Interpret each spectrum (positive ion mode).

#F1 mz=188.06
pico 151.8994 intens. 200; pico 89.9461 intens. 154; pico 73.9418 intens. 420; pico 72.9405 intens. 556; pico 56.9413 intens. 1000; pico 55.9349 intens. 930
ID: Likely inorganic or metal-containing ion. A better scan would help confirm this. Confidence 0.78. RT 11 s.

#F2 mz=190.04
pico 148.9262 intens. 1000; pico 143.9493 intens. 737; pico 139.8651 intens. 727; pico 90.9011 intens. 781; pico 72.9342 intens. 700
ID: Likely inorganic or metal-containing ion. A better scan would help confirm this. Confidence 0.78. RT 11 s.

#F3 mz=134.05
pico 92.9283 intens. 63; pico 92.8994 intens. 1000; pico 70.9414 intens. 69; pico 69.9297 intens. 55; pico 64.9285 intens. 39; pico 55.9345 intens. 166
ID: Likely inorganic or metal-containing ion. Confidence 0.80. RT 11 s.

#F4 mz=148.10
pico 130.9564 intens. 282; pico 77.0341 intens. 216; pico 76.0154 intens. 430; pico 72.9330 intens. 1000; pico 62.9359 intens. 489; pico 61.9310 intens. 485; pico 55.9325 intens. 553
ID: Likely inorganic or metal-containing ion. A better scan would help confirm this. Confidence 0.78. The spectrum may be mixed. RT 11 s.

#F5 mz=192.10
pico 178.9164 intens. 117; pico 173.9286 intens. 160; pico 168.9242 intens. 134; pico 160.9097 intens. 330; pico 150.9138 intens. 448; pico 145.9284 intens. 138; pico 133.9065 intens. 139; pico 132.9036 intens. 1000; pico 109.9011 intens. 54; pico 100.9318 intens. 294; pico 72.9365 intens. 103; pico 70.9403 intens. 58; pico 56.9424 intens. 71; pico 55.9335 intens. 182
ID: Likely inorganic or metal-containing ion. Confidence 0.80. The spectrum may be mixed. RT 11 s.

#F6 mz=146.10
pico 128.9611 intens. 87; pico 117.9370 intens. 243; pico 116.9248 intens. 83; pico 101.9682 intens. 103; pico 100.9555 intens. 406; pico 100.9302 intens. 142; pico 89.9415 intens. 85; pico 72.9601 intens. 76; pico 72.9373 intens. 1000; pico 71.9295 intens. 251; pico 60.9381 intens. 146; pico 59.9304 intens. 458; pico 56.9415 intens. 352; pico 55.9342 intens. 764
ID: Likely inorganic or metal-containing ion. Confidence 0.80. RT 12 s.

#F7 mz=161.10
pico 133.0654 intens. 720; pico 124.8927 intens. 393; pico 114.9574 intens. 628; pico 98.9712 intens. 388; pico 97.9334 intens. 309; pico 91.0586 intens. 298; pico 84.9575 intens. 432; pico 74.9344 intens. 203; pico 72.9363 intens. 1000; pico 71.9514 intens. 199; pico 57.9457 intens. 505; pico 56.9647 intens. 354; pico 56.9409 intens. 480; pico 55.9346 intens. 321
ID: Likely inorganic or metal-containing ion. A better scan would help confirm this. Confidence 0.78. RT 12 s.

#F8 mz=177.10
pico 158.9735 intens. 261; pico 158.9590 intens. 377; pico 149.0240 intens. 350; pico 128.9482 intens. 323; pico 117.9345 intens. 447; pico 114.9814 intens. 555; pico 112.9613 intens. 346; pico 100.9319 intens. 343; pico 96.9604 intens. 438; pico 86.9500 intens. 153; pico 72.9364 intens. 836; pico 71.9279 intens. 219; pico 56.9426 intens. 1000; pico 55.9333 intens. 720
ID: Likely inorganic or metal-containing ion. Confidence 0.80. RT 12 s.

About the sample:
Organism or sample type: Mus musculus
Acquired on: ABI Sciex 5600 TripleTOF
Treatment: none (chow diet)
Material: serum
Genotype: wild type
Sample: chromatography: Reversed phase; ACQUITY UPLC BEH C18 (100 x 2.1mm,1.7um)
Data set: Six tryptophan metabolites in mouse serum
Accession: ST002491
